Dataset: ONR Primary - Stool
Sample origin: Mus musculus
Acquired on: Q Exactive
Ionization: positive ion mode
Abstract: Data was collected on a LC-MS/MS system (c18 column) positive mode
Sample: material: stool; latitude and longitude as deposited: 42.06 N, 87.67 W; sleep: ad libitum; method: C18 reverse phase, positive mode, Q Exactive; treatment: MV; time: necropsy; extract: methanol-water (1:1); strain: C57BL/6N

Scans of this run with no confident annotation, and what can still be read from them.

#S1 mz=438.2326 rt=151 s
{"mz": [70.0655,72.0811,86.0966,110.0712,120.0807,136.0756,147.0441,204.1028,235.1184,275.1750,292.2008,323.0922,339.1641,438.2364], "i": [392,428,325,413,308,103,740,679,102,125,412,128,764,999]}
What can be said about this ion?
Ion formula probably C20H32N5O6+. This ion alone may not settle the call. Estimated probability 0.63.
Fragment ions: 70.0655 C4H8N+; 72.0811 C4H10N+; 86.0966 C5H12N+; 110.0712 C5H8N3+; 120.0807 C8H10N+; 136.0756 C8H10NO+; 147.0441 C9H7O2+; 204.1028 C12H14NO2+; 275.1750 C16H23N2O2+ (loss of C4H9N3O4); 292.2008 C16H26N3O2+ (loss of C4H6N2O4); 438.2364 C20H32N5O6+ precursor

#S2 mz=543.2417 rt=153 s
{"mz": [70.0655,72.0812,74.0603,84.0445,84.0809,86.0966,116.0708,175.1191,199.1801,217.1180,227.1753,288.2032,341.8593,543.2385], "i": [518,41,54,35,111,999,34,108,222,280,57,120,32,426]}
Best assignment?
Low-mass fragments fit 86.0966 C5H12N+, 84.0809 C5H10N+, 74.0603 C3H8NO+, 70.0655 C4H8N+. Often a marker: 86.0966 (leucine or isoleucine immonium), 70.0655 (proline immonium); isomers are possible. No confident formula. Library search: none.

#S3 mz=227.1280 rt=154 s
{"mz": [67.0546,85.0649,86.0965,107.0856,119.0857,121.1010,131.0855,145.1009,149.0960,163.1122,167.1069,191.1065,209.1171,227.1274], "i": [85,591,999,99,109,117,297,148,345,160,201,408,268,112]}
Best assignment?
Neutral losses: H2O to 209.1171, 2 H2O to 191.1065, C2H4O2 to 167.1069, CH2O2 + H2O to 163.1122. Low-mass fragments fit 167.1069 C10H15O2+, 163.1122 C11H15O+, 149.0960 C10H13O+, 121.1010 C9H13+, 119.0857 C9H11+, 107.0856 C8H11+, 86.0965 C5H12N+, 85.0649 C5H9O+, 67.0546 C5H7+. Often a marker: 86.0965 (leucine or isoleucine immonium); isomers are possible. No confident formula. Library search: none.

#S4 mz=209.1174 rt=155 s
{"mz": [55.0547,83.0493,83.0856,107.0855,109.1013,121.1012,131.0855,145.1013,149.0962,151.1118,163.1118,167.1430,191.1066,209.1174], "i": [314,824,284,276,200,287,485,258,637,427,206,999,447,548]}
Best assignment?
Ion formula C12H17O3+; adduct and structure open. Estimated probability 0.96.
Fragment ions: 55.0547 C4H7+ (loss of C8H10O3); 83.0493 C5H7O+ (loss of C7H10O2); 83.0856 C6H11+ (loss of C6H6O3); 107.0855 C8H11+ (loss of C4H6O3); 109.1013 C8H13+ (loss of C4H4O3); 121.1012 C9H13+ (loss of C3H4O3); 131.0855 C10H11+ (loss of C2H6O3); 145.1013 C11H13+ (loss of CH2O2 + H2O); 149.0962 C10H13O+ (loss of C2H4O2); 151.1118 C10H15O+ (loss of C2H2O2); 163.1118 C11H15O+ (loss of CH2O2); 191.1066 C12H15O2+ (loss of H2O); 209.1174 C12H17O3+ precursor

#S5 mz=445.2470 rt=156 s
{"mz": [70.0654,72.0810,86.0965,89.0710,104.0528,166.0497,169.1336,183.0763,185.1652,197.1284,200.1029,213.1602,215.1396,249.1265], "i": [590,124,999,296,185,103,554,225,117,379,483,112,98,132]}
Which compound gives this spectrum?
Ion formula probably C20H37N4O5S+. Estimated probability 0.57.
Fragment ions: 70.0654 C4H8N+; 72.0810 C4H10N+; 86.0965 C5H12N+; 89.0710 C3H9N2O+; 104.0528 C4H10NS+; 166.0497 C8H8NO3+; 169.1336 C9H17N2O+; 183.0763 C8H11N2O3+; 185.1652 C10H21N2O+; 197.1284 C10H17N2O2+; 200.1029 C8H14N3O3+; 213.1602 C11H21N2O2+; 215.1396 C10H19N2O3+

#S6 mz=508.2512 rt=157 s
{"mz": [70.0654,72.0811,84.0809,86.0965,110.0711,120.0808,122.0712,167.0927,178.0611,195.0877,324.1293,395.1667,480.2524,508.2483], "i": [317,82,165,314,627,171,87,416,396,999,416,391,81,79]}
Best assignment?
Low-mass fragments fit 167.0927 C7H11N4O+, 122.0712 C6H8N3+, 120.0808 C8H10N+, 110.0711 C5H8N3+, 86.0965 C5H12N+, 84.0809 C5H10N+, 72.0811 C4H10N+, 70.0654 C4H8N+. Often a marker: 120.0808 (phenylalanine immonium), 110.0711 (histidine immonium), 86.0965 (leucine or isoleucine immonium); isomers are possible. No confident formula. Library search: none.

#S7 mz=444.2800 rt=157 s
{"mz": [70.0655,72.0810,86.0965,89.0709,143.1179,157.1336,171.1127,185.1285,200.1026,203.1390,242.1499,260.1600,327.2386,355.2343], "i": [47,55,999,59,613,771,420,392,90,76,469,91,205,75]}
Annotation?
Ion formula probably C20H38N5O6+. Estimated probability 0.65.
Fragment ions: 70.0655 C4H8N+; 72.0810 C4H10N+; 86.0965 C5H12N+; 89.0709 C3H9N2O+; 143.1179 C7H15N2O+; 157.1336 C8H17N2O+; 171.1127 C8H15N2O2+; 185.1285 C9H17N2O2+; 200.1026 C8H14N3O3+; 203.1390 C9H19N2O3+; 242.1499 C11H20N3O3+; 260.1600 C11H22N3O4+ (loss of C9H16N2O2); 327.2386 C16H31N4O3+ (loss of C4H7NO3); 355.2343 C17H31N4O4+ (loss of C3H7NO2)

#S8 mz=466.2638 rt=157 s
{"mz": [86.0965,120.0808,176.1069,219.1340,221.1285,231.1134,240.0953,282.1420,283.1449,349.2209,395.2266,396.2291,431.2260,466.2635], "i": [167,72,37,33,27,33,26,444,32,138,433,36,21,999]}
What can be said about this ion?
Low-mass fragments fit 120.0808 C8H10N+, 86.0965 C5H12N+. Often a marker: 120.0808 (phenylalanine immonium), 86.0965 (leucine or isoleucine immonium); isomers are possible. No confident formula. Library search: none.

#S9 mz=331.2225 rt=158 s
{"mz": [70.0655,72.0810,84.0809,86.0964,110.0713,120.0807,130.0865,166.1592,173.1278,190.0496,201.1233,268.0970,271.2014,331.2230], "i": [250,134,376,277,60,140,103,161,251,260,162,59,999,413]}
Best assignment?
Ion formula probably C16H31N2O5+. Likely class: Carboxylic acids and derivatives. Estimated probability 0.69.
Fragment ions: 70.0655 C4H8N+; 72.0810 C4H10N+; 84.0809 C5H10N+; 86.0964 C5H12N+; 120.0807 C8H10N+; 130.0865 C6H12NO2+; 166.1592 C11H20N+ (loss of C5H11NO5); 173.1278 C8H17N2O2+ (loss of C8H14O3); 201.1233 C9H17N2O3+ (loss of C7H14O2); 271.2014 C14H27N2O3+ (loss of C2H4O2); 331.2230 C16H31N2O5+ precursor

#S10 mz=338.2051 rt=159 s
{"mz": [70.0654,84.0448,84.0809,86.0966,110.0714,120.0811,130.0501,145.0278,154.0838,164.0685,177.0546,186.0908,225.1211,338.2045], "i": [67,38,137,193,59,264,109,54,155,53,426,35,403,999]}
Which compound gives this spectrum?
Ion formula probably C15H29N3NaO4+. Estimated probability 0.54.
Fragment ions: 70.0654 C4H8N+; 84.0448 C4H6NO+; 84.0809 C5H10N+; 86.0966 C5H12N+; 110.0714 C5H8N3+; 120.0811 C8H10N+; 130.0501 C5H8NO3+; 145.0278 C9H5O2+ (loss of C6H24N3NaO2); 154.0838 C6H13NNaO2+ (loss of C9H16N2O2); 164.0685 C7H11NNaO2+ (loss of C8H18N2O2); 177.0546 C10H9O3+ (loss of C5H20N3NaO); 186.0908 C12H12NO+ (loss of C3H17N2NaO3); 225.1211 C9H18N2NaO3+ (loss of C6H11NO); 338.2045 C15H29N3NaO4+ precursor
Chance of each structure for C15H29N3O4 [M+Na]+: Leu-Ala-Leu, CC(C)CC(N)C(=O)NC(C)C(=O)NC(CC(C)C)C(=O)O, p=10%; CC(C)CC(N)C(=O)NC(CC(C)C)C(=O)NCCC(=O)O, p=7%; Leu-Leu-Ala, CC(C)CC(N)C(=O)NC(CC(C)C)C(=O)NC(C)C(=O)O, p=5%; other, p=78%

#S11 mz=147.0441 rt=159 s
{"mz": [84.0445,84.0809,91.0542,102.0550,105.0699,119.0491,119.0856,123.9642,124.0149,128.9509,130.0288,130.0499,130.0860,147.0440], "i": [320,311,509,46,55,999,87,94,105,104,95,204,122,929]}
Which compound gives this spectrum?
Neutral losses: CO to 119.0491. Low-mass fragments fit 91.0542 C7H7+, 84.0809 C5H10N+, 84.0445 C4H6NO+. Often a marker: 91.0542 (benzyl or tropylium), 84.0809 (lysine or pipecolate immonium), 84.0445 (glutamate or glutamine fragment); isomers are possible. No confident formula. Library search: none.

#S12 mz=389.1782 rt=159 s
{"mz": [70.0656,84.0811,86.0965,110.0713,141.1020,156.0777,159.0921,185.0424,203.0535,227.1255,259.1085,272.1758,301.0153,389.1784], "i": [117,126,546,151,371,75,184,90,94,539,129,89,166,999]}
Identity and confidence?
Neutral losses: C6H10O5 to 227.1255. Low-mass fragments fit 159.0921 C10H11N2+, 141.1020 C7H13N2O+, 110.0713 C5H8N3+, 86.0965 C5H12N+, 84.0811 C5H10N+, 70.0656 C4H8N+. Often a marker: 159.0921 (tryptophan immonium), 110.0713 (histidine immonium), 86.0965 (leucine or isoleucine immonium); isomers are possible. No confident formula. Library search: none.

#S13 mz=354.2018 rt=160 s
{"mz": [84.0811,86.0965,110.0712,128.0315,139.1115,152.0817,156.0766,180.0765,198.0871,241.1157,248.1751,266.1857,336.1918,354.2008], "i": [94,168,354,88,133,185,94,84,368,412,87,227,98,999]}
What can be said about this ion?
C17H28N3O5+; most likely C17H27N3O5 as [M+H]+. No structure assigned. Likely class: Carboxylic acids and derivatives. Estimated probability 0.92.
Fragment ions: 84.0811 C5H10N+; 86.0965 C5H12N+; 110.0712 C5H8N3+; 139.1115 C9H15O+; 152.0817 C7H10N3O+; 156.0766 C6H10N3O2+ (loss of C11H18O3); 180.0765 C8H10N3O2+ (loss of C9H18O3); 198.0871 C8H12N3O3+ (loss of C9H16O2); 248.1751 C14H22N3O+ (loss of C3H6O4); 266.1857 C14H24N3O2+ (loss of C3H4O3); 336.1918 C17H26N3O4+ (loss of H2O); 354.2008 C17H28N3O5+ precursor
Chance of each structure for C17H27N3O5 [M+H]+: CCCCCC1OC(O)CC1n1cnc(CC(NC(C)=O)C(=O)O)c1, p=30%; CCCCCC(=O)C(CCO)n1cnc(CC(NC(C)=O)C(=O)O)c1 (in silico), p=3%; other, p=67%

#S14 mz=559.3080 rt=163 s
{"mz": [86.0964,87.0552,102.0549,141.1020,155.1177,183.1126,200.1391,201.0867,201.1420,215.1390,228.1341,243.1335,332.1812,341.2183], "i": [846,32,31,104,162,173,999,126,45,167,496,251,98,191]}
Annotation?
C24H43N6O9+; most likely C24H42N6O9 as [M+H]+. No structure assigned. Estimated probability 0.90.
Fragment ions: 86.0964 C5H12N+; 141.1020 C7H13N2O+; 155.1177 C8H15N2O+; 183.1126 C9H15N2O2+; 200.1391 C9H18N3O2+; 201.0867 C8H13N2O4+; 215.1390 C10H19N2O3+; 228.1341 C10H18N3O3+; 243.1335 C11H19N2O4+; 332.1812 C14H26N3O6+

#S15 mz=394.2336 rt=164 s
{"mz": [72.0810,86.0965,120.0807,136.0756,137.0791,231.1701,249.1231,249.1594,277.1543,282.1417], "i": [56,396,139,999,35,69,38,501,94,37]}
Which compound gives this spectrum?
[M+H]+ of C20H31N3O5; a weak lead is Tyr-Leu-Val, CC(C)CC(NC(=O)C(N)Cc1ccc(O)cc1)C(=O)NC(C(=O)O)C(C)C or something close to it. Likely class: Carboxylic acids and derivatives. Estimated probability 0.53.
Fragment ions: 72.0810 C4H10N+; 86.0965 C5H12N+; 120.0807 C8H10N+; 136.0756 C8H10NO+; 231.1701 C11H23N2O3+ (loss of C9H9NO2); 249.1594 C14H21N2O2+ (loss of C6H11NO3); 277.1543 C15H21N2O3+ (loss of C5H11NO2)
Chance of each structure for C20H31N3O5 [M+H]+: Tyr-Leu-Val, CC(C)CC(NC(=O)C(N)Cc1ccc(O)cc1)C(=O)NC(C(=O)O)C(C)C, p=35%; Tyr-Ile-Val, CCC(C)C(NC(=O)C(N)Cc1ccc(O)cc1)C(=O)NC(C(=O)O)C(C)C, p=5%; Tyr-Val-Leu, CC(C)CC(NC(=O)C(NC(=O)C(N)Cc1ccc(O)cc1)C(C)C)C(=O)O, p=4%; other, p=56%
